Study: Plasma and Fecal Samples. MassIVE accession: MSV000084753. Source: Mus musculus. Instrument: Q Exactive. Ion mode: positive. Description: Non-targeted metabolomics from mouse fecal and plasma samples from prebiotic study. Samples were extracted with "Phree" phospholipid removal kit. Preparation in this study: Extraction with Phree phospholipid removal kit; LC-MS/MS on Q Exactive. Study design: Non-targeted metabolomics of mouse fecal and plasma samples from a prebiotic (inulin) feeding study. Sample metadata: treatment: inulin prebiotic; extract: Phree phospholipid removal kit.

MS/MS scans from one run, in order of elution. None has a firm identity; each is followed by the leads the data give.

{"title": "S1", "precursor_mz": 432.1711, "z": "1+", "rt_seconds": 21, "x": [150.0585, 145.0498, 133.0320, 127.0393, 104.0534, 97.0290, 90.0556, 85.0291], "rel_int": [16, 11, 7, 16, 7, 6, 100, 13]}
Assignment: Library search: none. Formula: undetermined. By mass alone: 127.0393 C6H7O3+, 97.0290 C5H5O2+, 90.0556 C3H8NO2+, 85.0291 C4H5O2+.

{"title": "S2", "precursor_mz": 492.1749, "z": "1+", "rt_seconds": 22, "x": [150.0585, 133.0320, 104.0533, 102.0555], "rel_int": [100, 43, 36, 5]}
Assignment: Tentative composition C17H34NO13S+. Another ion of the same compound would help confirm this. Confidence 0.90.
Fragment ions: 150.0585 C5H12NO2S+; 133.0320 C5H9O2S+; 104.0533 C4H10NS+; 102.0555 C4H8NO2+

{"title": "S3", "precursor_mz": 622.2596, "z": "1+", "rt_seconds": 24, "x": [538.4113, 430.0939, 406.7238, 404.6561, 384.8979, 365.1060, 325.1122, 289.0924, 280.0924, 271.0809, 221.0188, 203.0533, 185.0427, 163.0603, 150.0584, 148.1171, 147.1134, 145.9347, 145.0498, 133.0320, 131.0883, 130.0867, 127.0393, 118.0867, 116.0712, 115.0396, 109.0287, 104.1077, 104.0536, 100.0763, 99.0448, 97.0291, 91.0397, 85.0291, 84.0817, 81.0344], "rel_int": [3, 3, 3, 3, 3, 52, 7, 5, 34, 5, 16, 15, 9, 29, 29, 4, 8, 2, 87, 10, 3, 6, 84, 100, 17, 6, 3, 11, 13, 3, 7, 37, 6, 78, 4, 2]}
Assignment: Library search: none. Formula: undetermined. By mass alone: 147.1134 C6H15N2O2+, 130.0867 C6H12NO2+, 127.0393 C6H7O3+, 118.0867 C5H12NO2+, 116.0712 C5H10NO2+, 115.0396 C5H7O3+, 104.1077 C5H14NO+, 99.0448 C5H7O2+, 97.0291 C5H5O2+, 91.0397 C3H7O3+, 85.0291 C4H5O2+.

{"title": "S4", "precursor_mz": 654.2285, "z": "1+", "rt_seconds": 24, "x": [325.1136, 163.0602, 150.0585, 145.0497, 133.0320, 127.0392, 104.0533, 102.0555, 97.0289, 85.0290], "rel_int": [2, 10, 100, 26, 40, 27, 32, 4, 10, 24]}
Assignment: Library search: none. Formula: undetermined. By mass alone: 97.0289 C5H5O2+, 85.0290 C4H5O2+.

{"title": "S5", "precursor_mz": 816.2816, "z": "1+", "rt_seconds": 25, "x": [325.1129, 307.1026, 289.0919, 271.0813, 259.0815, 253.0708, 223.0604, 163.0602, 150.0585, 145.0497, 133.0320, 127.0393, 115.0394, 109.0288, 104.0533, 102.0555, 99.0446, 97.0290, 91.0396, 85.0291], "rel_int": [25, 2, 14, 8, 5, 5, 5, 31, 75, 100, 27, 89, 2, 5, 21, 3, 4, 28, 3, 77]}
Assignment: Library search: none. Formula: undetermined. By mass alone: 127.0393 C6H7O3+, 109.0288 C6H5O2+, 97.0290 C5H5O2+, 85.0291 C4H5O2+.

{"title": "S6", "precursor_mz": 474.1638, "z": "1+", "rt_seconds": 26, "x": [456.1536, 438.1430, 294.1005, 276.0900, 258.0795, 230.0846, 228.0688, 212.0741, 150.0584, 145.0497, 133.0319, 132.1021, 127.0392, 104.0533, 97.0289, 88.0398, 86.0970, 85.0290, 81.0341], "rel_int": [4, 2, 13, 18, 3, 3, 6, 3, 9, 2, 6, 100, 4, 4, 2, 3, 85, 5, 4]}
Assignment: Ion C17H32NO12S+, likely [M+H]+ of C17H31NO12S; structure open. Confidence 0.88.
Possible structures for C17H31NO12S [M+H]+ (probability): CSCCC(NCC1(O)OC(CO)C(OC2OC(CO)C(O)C(O)C2O)C1O)C(=O)O 0.07; CSCCC(NCC1(O)OCC(O)C(OC2OC(CO)C(O)C(O)C2O)C1O)C(=O)O (in silico) 0.05; something else 0.88
Fragment ions: 294.1005 C11H20NO6S+ (C6H12O6 lost); 276.0900 C11H18NO5S+ (C6H14O7 lost); 228.0688 C10H14NO3S+; 150.0584 C5H12NO2S+; 133.0319 C5H9O2S+; 132.1021 C6H14NO2+; 127.0392 C6H7O3+; 86.0970 C5H12N+; 85.0290 C4H5O2+; 81.0341 C5H5O+

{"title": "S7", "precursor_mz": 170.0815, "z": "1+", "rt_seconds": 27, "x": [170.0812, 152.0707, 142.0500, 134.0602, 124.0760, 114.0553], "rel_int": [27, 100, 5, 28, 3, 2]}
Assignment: Likely pyridoxine, Cc1ncc(CO)c(CO)c1O (C8H11NO3, [M+H]+). Confidence 0.79.
Possible structures for C8H11NO3 [M+H]+ (probability): pyridoxine, Cc1ncc(CO)c(CO)c1O 0.79; something else 0.21
Fragment ions: 170.0812 C8H12NO3+ precursor; 152.0707 C8H10NO2+ (H2O lost); 142.0500 C6H8NO3+ (C2H4 lost); 134.0602 C8H8NO+ (2 H2O lost)

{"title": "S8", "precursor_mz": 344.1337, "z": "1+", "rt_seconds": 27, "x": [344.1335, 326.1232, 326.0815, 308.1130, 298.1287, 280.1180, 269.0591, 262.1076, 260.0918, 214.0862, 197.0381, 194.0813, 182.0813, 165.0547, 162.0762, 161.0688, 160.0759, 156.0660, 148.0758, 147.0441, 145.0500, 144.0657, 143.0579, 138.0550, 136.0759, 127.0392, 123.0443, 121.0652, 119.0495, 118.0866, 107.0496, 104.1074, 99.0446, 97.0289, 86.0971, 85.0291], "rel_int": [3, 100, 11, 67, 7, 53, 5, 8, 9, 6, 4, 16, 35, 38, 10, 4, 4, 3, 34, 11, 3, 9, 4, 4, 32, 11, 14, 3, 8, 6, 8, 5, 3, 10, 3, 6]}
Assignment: Likely N-Fructosyl tyrosine, O=C(O)C(Cc1ccc(O)cc1)NCC1(O)OC(CO)C(O)C1O or a close isomer (C15H21NO8, [M+H]+). Confidence 0.82.
Possible structures for C15H21NO8 [M+H]+ (probability): N-(1-deoxy-fructopyranos-1-yl)-tyrosine betaine, O=C(O)C(Cc1ccc(O)cc1)NCC1(O)OCC(O)C(O)C1O 0.18; N-Fructosyl tyrosine, O=C(O)C(Cc1ccc(O)cc1)NCC1(O)OC(CO)C(O)C1O 0.17; O=C(O)C(Cc1ccc(O)cc1)NCC(=O)C(O)C(O)C(O)CO 0.03; something else 0.62
Fragment ions: 344.1335 C15H22NO8+ precursor; 326.1232 C15H20NO7+ (H2O lost); 308.1130 C15H18NO6+ (2 H2O lost); 298.1287 C14H20NO6+ (CH2O2 lost); 280.1180 C14H18NO5+ (CH2O2 + H2O lost); 262.1076 C14H16NO4+ (CH6O4 lost); 260.0918 C14H14NO4+ (CH8O4 lost); 214.0862 C13H12NO2+ (C2H10O6 lost); 194.0813 C10H12NO3+ (C5H10O5 lost); 182.0813 C9H12NO3+ (C6H10O5 lost); 165.0547 C9H9O3+ (C6H13NO5 lost); 162.0762 C6H12NO4+ (C9H10O4 lost); 160.0759 C10H10NO+ (C5H12O7 lost); 148.0758 C9H10NO+ (C6H12O7 lost); 147.0441 C9H7O2+ (C6H15NO6 lost); 144.0657 C6H10NO3+; 136.0759 C8H10NO+; 127.0392 C6H7O3+; 123.0443 C7H7O2+; 119.0495 C8H7O+; 118.0866 C5H12NO2+; 107.0496 C7H7O+; 104.1074 C5H14NO+; 97.0289 C5H5O2+; 85.0291 C4H5O2+
